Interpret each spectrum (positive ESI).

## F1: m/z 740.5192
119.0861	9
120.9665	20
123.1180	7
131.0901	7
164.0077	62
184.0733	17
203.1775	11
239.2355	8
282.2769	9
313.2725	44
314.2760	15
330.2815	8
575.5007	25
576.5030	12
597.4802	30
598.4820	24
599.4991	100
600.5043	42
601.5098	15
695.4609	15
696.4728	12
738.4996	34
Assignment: Ion formula probably C41H75NO8P+. Likely class: Glycerophospholipids. Estimated probability 0.84. Observed at 12.4 min.

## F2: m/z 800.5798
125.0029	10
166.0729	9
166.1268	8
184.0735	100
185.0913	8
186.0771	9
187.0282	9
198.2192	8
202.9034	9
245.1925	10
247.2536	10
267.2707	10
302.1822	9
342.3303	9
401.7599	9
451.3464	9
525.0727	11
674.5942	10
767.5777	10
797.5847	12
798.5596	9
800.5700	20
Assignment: Likely the lipid PC 36:3;O (C44H82NO9P, [M+H]+). Estimated probability 0.76. Observed at 11.8 min.

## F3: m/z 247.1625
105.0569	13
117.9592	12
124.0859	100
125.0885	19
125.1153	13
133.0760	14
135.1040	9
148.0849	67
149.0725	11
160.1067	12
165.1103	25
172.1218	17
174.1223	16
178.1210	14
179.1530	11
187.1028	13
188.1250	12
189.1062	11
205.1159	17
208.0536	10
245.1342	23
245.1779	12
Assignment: The ion at 124.0859 would be the monomer if this is a proton-bound dimer. Mass differences fit C3H6 to 205.1159. Observed at 15.3 min.

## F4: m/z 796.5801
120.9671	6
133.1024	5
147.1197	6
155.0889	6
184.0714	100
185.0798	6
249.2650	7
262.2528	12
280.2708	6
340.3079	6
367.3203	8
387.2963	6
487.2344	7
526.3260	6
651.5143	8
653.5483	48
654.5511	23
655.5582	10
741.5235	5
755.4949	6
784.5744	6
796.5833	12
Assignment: Ion formula probably C45H83NO8P+. Likely class: Glycerophospholipids. Estimated probability 0.87. Observed at 12.9 min.

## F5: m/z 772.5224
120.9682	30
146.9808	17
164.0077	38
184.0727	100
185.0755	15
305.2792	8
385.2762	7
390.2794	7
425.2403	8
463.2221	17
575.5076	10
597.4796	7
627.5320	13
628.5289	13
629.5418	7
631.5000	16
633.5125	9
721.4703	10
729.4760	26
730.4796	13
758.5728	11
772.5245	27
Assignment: Ion formula probably C43H76NNaO7P+. Likely class: Glycerophospholipids. This ion alone may not settle the call. Estimated probability 0.85. Observed at 12.7 min.

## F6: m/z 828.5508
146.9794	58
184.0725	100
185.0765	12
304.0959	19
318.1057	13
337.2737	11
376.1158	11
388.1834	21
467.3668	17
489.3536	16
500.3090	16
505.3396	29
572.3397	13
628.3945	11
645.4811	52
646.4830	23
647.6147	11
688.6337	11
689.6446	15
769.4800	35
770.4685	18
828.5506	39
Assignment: Ion formula probably C48H79NO8P+. Estimated probability 0.63. Observed at 12.1 min.

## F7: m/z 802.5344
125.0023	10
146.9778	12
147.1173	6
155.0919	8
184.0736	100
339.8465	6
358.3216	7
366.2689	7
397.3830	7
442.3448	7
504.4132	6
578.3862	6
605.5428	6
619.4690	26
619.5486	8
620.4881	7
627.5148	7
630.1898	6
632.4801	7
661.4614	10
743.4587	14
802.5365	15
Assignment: C46H77NO8P+; most likely C46H78NO9P as [M+H-H2O]+. No structure assigned. Likely class: Glycerophospholipids. Estimated probability 0.76. Observed at 12.0 min.

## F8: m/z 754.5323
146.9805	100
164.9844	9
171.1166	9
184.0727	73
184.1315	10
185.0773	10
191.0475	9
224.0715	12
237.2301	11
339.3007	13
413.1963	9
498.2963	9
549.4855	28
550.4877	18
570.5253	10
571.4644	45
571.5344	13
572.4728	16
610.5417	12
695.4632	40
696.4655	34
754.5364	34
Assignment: Ion formula probably C42H77NO8P+. A better scan would help confirm this. Estimated probability 0.73. Observed at 12.4 min.

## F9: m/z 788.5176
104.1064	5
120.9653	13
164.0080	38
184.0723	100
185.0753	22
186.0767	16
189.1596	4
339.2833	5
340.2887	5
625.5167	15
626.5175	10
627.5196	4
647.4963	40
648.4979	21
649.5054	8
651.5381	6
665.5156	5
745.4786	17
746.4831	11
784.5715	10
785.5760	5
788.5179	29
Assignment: Ion formula probably C43H76NNaO8P+. Likely class: Glycerophospholipids. This ion alone may not settle the call. Estimated probability 0.87. Observed at 12.4 min.

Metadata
Species: Homo sapiens
Acquired on: maXis
Sample: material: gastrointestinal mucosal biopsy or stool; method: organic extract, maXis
Study: Human dataset
